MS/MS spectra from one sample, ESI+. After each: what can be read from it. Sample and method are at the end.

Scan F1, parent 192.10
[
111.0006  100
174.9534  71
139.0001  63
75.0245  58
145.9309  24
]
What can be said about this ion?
Reads as inorganic or metal-containing ion. This scan alone may not settle the call. Observed at 623 s.

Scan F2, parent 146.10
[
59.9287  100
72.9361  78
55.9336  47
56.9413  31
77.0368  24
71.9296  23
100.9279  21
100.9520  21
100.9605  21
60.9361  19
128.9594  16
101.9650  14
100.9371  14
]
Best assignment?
Reads as inorganic or metal-containing ion. Observed at 623 s.

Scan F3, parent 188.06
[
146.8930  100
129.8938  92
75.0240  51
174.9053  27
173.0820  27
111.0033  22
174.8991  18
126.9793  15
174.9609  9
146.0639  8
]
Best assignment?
Reads as inorganic or metal-containing ion. Observed at 625 s.

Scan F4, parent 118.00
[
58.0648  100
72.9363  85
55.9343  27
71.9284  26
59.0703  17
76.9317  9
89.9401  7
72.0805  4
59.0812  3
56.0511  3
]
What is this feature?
Reads as inorganic or metal-containing ion. Observed at 623 s.

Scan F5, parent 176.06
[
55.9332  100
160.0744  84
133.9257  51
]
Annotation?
Reads as inorganic or metal-containing ion. This scan alone may not settle the call. Observed at 624 s.

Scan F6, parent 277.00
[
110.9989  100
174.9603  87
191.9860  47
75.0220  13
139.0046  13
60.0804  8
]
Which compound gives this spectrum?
Reads as inorganic or metal-containing ion. This scan alone may not settle the call. Observed at 623 s.

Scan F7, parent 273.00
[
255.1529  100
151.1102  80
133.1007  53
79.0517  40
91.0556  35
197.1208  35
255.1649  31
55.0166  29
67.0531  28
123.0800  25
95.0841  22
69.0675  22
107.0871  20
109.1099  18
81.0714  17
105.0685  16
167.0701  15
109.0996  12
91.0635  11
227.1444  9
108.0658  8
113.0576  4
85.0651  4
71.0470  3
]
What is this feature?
Reads as inorganic or metal-containing ion. This scan alone may not settle the call. Observed at 624 s.

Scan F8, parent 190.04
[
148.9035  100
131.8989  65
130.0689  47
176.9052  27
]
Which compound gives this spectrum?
Reads as inorganic or metal-containing ion. This scan alone may not settle the call. Observed at 625 s.

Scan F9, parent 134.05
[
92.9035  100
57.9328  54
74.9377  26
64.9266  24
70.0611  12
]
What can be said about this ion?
Reads as inorganic or metal-containing ion. This scan alone may not settle the call. Observed at 625 s.

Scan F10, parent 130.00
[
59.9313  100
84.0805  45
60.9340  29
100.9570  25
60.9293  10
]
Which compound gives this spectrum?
Reads as inorganic or metal-containing ion. This scan alone may not settle the call. Observed at 623 s.

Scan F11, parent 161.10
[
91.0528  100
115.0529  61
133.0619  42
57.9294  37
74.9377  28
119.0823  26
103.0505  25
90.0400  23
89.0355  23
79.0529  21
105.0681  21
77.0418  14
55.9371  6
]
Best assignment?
Reads as inorganic or metal-containing ion. This scan alone may not settle the call. Observed at 623 s.

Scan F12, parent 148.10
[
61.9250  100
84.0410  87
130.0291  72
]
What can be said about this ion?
Reads as inorganic or metal-containing ion. This scan alone may not settle the call. Observed at 622 s.

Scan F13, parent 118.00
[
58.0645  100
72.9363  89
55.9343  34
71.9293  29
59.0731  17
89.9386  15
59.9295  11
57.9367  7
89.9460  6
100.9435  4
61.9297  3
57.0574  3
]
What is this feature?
Reads as inorganic or metal-containing ion. Observed at 626 s.

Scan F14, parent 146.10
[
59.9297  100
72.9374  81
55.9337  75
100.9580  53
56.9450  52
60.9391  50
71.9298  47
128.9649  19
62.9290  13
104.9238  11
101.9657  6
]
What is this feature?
Reads as inorganic or metal-containing ion. Observed at 625 s.

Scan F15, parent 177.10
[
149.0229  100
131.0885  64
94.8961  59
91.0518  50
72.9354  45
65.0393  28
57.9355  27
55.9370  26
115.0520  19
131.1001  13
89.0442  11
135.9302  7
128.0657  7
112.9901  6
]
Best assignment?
Reads as inorganic or metal-containing ion. This scan alone may not settle the call. Observed at 623 s.

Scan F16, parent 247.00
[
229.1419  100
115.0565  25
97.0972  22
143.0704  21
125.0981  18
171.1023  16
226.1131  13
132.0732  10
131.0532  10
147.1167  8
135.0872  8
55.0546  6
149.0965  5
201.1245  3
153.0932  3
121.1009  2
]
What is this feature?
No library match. No formula scored well. Small ions: 55.0546 C4H7+. Observed at 624 s.

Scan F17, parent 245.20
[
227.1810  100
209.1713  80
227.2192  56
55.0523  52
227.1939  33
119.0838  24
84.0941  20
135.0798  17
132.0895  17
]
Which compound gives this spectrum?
Reads as inorganic or metal-containing ion. This scan alone may not settle the call. Observed at 624 s.

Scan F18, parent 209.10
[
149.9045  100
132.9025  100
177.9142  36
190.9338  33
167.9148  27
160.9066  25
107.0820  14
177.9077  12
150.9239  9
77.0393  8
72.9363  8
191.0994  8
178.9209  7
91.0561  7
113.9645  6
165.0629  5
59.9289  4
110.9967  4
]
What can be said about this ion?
Reads as inorganic or metal-containing ion. Observed at 624 s.

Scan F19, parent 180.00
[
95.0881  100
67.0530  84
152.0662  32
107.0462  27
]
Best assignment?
Reads as inorganic or metal-containing ion. This scan alone may not settle the call. Observed at 624 s.

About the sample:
Source: Mus musculus
Mass spectrometer: ABI Sciex 5600 TripleTOF
Preparation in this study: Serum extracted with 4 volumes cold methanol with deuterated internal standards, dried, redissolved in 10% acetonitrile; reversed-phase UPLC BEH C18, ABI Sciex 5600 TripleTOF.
Sample metadata: genotype: wild type; material: serum; treatment: none (chow diet); chromatography: Reversed phase; ACQUITY UPLC BEH C18 (100 x 2.1mm,1.7um)
Project: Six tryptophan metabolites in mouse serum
